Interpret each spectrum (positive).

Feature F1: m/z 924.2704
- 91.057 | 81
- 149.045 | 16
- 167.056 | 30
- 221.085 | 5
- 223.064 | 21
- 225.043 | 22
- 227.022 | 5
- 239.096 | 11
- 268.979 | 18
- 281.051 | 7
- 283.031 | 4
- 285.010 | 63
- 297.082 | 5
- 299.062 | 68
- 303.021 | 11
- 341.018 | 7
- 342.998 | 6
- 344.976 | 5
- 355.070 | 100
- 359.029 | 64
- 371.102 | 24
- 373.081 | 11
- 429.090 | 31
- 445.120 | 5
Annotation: Reads as siloxane background ion. Confidence 0.95. Retention 715 s.

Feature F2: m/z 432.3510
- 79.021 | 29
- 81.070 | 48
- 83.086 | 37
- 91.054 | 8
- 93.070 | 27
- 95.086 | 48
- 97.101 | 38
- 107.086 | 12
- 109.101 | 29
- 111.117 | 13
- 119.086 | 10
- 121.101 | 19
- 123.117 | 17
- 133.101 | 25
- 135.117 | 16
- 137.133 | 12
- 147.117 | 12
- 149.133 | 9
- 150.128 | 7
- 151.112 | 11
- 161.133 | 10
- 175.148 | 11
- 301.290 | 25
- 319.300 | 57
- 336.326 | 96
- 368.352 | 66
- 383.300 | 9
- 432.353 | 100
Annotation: Ion formula probably C24H50NO3S+. Confidence 0.76. Retention 716 s.
Peak formulas, by exact mass: m/z 79.021 C2H7OS+ | m/z 81.070 C6H9+ | m/z 83.086 C6H11+ | m/z 91.054 C7H7+ | m/z 93.070 C7H9+ | m/z 95.086 C7H11+ | m/z 97.101 C7H13+ | m/z 107.086 C8H11+ | m/z 109.101 C8H13+ | m/z 111.117 C8H15+ | m/z 119.086 C9H11+ | m/z 121.101 C9H13+ | m/z 123.117 C9H15+ | m/z 133.101 C10H13+ | m/z 135.117 C10H15+ | m/z 137.133 C10H17+ | m/z 147.117 C11H15+ | m/z 149.133 C11H17+ | m/z 150.128 C10H16N+ | m/z 151.112 C10H15O+ | m/z 161.133 C12H17+ | m/z 175.148 C13H19+ | m/z 301.290 C22H37+ | m/z 319.300 C22H39O+ | m/z 336.326 C22H42NO+ (loss of C2H8O2S) | m/z 368.352 C23H46NO2+ (loss of CH4OS) | m/z 432.353 C24H50NO3S+ precursor

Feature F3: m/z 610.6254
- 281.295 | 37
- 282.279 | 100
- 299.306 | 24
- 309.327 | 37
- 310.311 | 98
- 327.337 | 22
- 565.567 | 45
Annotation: Ion formula probably C38H80N3O2+. Another ion of the same compound would help confirm this. Confidence 0.69. Retention 716 s.
Peak formulas, by exact mass: m/z 281.295 C18H37N2+ | m/z 282.279 C18H36NO+ | m/z 299.306 C18H39N2O+ | m/z 309.327 C20H41N2+ | m/z 310.311 C20H40NO+ | m/z 327.337 C20H43N2O+ | m/z 565.567 C36H73N2O2+ (loss of C2H7N)

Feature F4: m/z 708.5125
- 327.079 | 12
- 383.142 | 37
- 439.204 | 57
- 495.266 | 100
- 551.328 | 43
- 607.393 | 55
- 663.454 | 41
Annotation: Losses from the precursor: C2H7N to 663.454. Formula candidates: C44H71NO4P+, score 0.16. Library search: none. Retention 717 s.

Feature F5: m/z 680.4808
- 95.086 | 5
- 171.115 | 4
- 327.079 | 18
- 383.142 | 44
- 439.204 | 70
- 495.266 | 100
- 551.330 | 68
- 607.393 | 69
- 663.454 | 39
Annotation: Likely Tris(2,4-di-tert-butylphenyl)phosphate, CC(C)(C)c1ccc(OP(=O)(Oc2ccc(C(C)(C)C)cc2C(C)(C)C)Oc2ccc(C(C)(C)C)cc2C(C)(C)C)c(C(C)(C)C)c1 (C42H63O4P, [M+NH4]+). Likely class: Organic phosphoric acids and derivatives. Confidence 0.84. Retention 719 s.
Peak formulas, by exact mass: m/z 95.086 C7H11+ | m/z 327.079 C18H16O4P+ | m/z 383.142 C22H24O4P+ | m/z 439.204 C26H32O4P+ | m/z 495.266 C30H40O4P+ | m/z 551.330 C34H48O4P+ | m/z 607.393 C38H56O4P+ (loss of C4H11N) | m/z 663.454 C42H64O4P+ (loss of NH3)
Structure candidates for C42H63O4P [M+NH4]+, most likely first: Tris(2,4-di-tert-butylphenyl)phosphate, CC(C)(C)c1ccc(OP(=O)(Oc2ccc(C(C)(C)C)cc2C(C)(C)C)Oc2ccc(C(C)(C)C)cc2C(C)(C)C)c(C(C)(C)C)c1 0.84 | something else 0.16

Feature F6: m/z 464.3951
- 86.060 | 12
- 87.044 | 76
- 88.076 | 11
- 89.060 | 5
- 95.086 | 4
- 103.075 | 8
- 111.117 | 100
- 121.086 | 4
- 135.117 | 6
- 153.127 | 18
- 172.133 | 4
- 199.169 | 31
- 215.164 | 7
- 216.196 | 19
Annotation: Ion formula probably C25H54NO6+. Confidence 0.56. Retention 720 s.
Peak formulas, by exact mass: m/z 86.060 C4H8NO+ | m/z 87.044 C4H7O2+ | m/z 88.076 C4H10NO+ | m/z 95.086 C7H11+ | m/z 103.075 C5H11O2+ | m/z 111.117 C8H15+ | m/z 121.086 C5H13O3+ | m/z 135.117 C10H15+ | m/z 153.127 C10H17O+ | m/z 172.133 C9H18NO2+ | m/z 199.169 C12H23O2+ | m/z 215.164 C12H23O3+ | m/z 216.196 C12H26NO2+

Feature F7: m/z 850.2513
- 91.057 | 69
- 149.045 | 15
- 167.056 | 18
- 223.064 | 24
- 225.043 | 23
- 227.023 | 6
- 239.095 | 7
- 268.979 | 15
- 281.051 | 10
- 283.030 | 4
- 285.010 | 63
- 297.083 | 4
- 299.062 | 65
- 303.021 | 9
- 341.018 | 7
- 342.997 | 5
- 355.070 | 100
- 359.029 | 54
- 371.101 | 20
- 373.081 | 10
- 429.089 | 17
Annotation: Reads as siloxane background ion. Confidence 0.95. Retention 721 s.

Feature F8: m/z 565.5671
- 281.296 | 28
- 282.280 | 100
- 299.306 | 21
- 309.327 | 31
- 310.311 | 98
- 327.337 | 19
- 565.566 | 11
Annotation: [M+H]+ of C36H72N2O2; probably N-[2-(hexadecanoylamino)ethyl]octadecanamide, CCCCCCCCCCCCCCCCCC(=O)NCCNC(=O)CCCCCCCCCCCCCCC or a near isomer. Likely class: Fatty Acyls. Confidence 0.73. Retention 724 s.
Peak formulas, by exact mass: m/z 281.296 C18H37N2+ | m/z 282.280 C18H36NO+ | m/z 299.306 C18H39N2O+ | m/z 309.327 C20H41N2+ | m/z 310.311 C20H40NO+ | m/z 327.337 C20H43N2O+ | m/z 565.566 C36H73N2O2+ precursor
Structure candidates for C36H72N2O2 [M+H]+, most likely first: N-[2-(hexadecanoylamino)ethyl]octadecanamide, CCCCCCCCCCCCCCCCCC(=O)NCCNC(=O)CCCCCCCCCCCCCCC 0.73 | something else 0.27

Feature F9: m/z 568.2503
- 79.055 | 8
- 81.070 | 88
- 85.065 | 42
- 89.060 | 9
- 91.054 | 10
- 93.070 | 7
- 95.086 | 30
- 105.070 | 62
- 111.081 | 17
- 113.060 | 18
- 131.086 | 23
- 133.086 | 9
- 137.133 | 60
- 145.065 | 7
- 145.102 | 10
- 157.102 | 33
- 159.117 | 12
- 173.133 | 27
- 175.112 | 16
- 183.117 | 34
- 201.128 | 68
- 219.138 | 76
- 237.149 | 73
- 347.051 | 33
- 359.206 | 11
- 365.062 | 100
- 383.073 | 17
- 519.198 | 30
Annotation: Formula candidates: C26H38N3O11+, score 0.67. Top candidate: [M+H]+ of C26H37N3O11. Assuming C26H38N3O11+: fragment formulas: 519.198 C25H31N2O10+, 383.073 C15H15N2O10+, 365.062 C15H13N2O9+, 359.206 C18H31O7+, 237.149 C14H21O3+, 219.138 C14H19O2+, 201.128 C14H17O+, 183.117 C14H15+, 175.112 C12H15O+, 173.133 C13H17+, 159.117 C12H15+, 157.102 C12H13+, 145.102 C11H13+, 145.065 C10H9O+, 137.133 C10H17+, 133.086 C6H13O3+, 131.086 C10H11+, 113.060 C6H9O2+, 111.081 C7H11O+, 105.070 C8H9+, 95.086 C7H11+, 93.070 C7H9+, 91.054 C7H7+, 89.060 C4H9O2+, 85.065 C5H9O+, 81.070 C6H9+, 79.055 C6H7+. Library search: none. Retention 725 s.

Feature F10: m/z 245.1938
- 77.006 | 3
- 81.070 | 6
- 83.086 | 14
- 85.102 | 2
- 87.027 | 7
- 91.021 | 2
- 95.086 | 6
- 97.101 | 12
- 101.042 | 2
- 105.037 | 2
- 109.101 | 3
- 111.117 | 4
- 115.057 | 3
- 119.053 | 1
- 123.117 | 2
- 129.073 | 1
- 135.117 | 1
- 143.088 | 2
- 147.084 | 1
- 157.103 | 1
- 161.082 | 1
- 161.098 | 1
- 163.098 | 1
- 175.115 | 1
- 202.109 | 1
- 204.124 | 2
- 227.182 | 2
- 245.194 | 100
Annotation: C14H29OS+; most likely C14H28OS as [M+H]+. No structure assigned. Confidence 0.89. Retention 725 s.
Peak formulas, by exact mass: m/z 77.006 C2H5OS+ | m/z 81.070 C6H9+ | m/z 83.086 C6H11+ | m/z 85.102 C6H13+ | m/z 87.027 C4H7S+ | m/z 91.021 C3H7OS+ | m/z 95.086 C7H11+ | m/z 97.101 C7H13+ | m/z 101.042 C5H9S+ | m/z 105.037 C4H9OS+ | m/z 109.101 C8H13+ | m/z 111.117 C8H15+ | m/z 115.057 C6H11S+ | m/z 119.053 C5H11OS+ | m/z 123.117 C9H15+ | m/z 129.073 C7H13S+ | m/z 143.088 C8H15S+ | m/z 147.084 C7H15OS+ (loss of C7H14) | m/z 175.115 C9H19OS+ (loss of C5H10) | m/z 227.182 C14H27S+ (loss of H2O) | m/z 245.194 C14H29OS+ precursor

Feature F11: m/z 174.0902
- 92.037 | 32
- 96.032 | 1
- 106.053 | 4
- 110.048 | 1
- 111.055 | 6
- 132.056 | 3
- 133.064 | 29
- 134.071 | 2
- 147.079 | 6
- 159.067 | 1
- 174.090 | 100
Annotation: Losses from the precursor: HCN to 147.079. Low-mass fragments fit 134.071 C7H8N3+, 132.056 C7H6N3+. No confident formula. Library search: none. Retention 726 s.

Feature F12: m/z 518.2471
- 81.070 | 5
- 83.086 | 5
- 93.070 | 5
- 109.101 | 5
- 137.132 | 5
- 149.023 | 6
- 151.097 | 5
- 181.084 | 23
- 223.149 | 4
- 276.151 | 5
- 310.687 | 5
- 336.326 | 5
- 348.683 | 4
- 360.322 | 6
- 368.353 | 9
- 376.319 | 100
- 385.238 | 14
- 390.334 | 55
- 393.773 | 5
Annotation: Low-mass fragments fit 149.023 C8H5O3+, 109.101 C8H13+, 81.070 C6H9+. No confident formula. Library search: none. Retention 726 s.

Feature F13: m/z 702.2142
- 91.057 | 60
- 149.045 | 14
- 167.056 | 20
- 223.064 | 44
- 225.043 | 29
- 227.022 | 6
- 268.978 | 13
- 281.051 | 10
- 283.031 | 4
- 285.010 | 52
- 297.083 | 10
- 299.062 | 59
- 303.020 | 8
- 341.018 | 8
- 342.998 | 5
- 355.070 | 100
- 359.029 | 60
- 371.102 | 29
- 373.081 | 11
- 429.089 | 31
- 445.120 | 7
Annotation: Reads as siloxane background ion. Confidence 0.95. Retention 729 s.

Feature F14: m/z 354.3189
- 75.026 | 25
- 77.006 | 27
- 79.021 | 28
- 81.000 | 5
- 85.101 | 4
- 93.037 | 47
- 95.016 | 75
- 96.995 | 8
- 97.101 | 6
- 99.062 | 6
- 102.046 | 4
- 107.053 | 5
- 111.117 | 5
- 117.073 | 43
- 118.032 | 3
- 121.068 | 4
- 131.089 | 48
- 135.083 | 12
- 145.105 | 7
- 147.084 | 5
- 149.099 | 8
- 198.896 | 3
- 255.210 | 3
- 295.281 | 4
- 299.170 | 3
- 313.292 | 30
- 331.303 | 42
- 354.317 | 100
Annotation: Low-mass fragments fit 111.117 C8H15+, 97.101 C7H13+, 85.101 C6H13+. No confident formula. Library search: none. Retention 734 s.

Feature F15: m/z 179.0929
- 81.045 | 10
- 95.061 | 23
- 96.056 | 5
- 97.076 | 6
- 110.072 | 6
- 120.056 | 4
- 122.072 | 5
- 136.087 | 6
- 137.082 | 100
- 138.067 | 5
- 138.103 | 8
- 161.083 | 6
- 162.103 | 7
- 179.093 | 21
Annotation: C8H11N4O+; most likely C8H10N4O as [M+H]+. No structure assigned. Confidence 0.82. Retention 735 s.
Peak formulas, by exact mass: m/z 81.045 C4H5N2+ (loss of C4H6N2O) | m/z 95.061 C5H7N2+ (loss of C3H4N2O) | m/z 96.056 C4H6N3+ (loss of C4H5NO) | m/z 97.076 C5H9N2+ (loss of C3H2N2O) | m/z 110.072 C5H8N3+ (loss of C3H3NO) | m/z 120.056 C6H6N3+ (loss of C2H5NO) | m/z 122.072 C6H8N3+ (loss of C2H3NO) | m/z 136.087 C7H10N3+ (loss of HNCO) | m/z 137.082 C6H9N4+ (loss of C2H2O) | m/z 138.067 C6H8N3O+ (loss of C2H3N) | m/z 161.083 C8H9N4+ (loss of H2O) | m/z 179.093 C8H11N4O+ precursor

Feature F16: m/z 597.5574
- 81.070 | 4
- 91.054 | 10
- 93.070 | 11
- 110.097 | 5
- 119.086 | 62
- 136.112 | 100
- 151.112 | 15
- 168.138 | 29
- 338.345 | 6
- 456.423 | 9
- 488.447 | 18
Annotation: Ion formula probably C36H73N2O4+. Another ion of the same compound would help confirm this. Confidence 0.57. Retention 736 s.
Peak formulas, by exact mass: m/z 81.070 C6H9+ | m/z 91.054 C7H7+ | m/z 93.070 C7H9+ | m/z 110.097 C7H12N+ | m/z 119.086 C9H11+ | m/z 136.112 C9H14N+ | m/z 151.112 C10H15O+ | m/z 168.138 C10H18NO+

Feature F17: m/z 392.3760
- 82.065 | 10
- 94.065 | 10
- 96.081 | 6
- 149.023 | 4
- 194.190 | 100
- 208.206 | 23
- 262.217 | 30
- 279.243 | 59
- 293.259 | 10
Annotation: Low-mass fragments fit 96.081 C6H10N+, 94.065 C6H8N+, 82.065 C5H8N+. No confident formula. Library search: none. Retention 745 s.

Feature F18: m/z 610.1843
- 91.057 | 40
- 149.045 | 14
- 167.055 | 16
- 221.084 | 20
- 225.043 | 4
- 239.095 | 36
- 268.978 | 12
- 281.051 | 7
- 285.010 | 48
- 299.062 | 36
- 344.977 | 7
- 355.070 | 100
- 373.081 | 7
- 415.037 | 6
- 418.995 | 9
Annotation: Reads as siloxane background ion. Confidence 0.95. Retention 757 s.

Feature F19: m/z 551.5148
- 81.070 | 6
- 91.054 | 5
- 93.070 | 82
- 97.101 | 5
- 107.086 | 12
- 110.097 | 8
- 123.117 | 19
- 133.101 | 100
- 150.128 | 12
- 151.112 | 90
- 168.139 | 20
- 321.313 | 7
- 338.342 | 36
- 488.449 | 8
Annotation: Formula candidates: C34H67N2O3+, score 0.68. Top candidate: [M+H]+ of C34H66N2O3. Assuming C34H67N2O3+: peaks explained: 338.342 C22H44NO+, 168.139 C10H18NO+, 151.112 C10H15O+, 150.128 C10H16N+, 133.101 C10H13+, 123.117 C9H15+, 110.097 C7H12N+, 107.086 C8H11+, 97.101 C7H13+, 93.070 C7H9+, 91.054 C7H7+, 81.070 C6H9+. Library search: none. Retention 759 s.

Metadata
Source given for the study: environmental samples
Acquired on: Q Exactive
Preparation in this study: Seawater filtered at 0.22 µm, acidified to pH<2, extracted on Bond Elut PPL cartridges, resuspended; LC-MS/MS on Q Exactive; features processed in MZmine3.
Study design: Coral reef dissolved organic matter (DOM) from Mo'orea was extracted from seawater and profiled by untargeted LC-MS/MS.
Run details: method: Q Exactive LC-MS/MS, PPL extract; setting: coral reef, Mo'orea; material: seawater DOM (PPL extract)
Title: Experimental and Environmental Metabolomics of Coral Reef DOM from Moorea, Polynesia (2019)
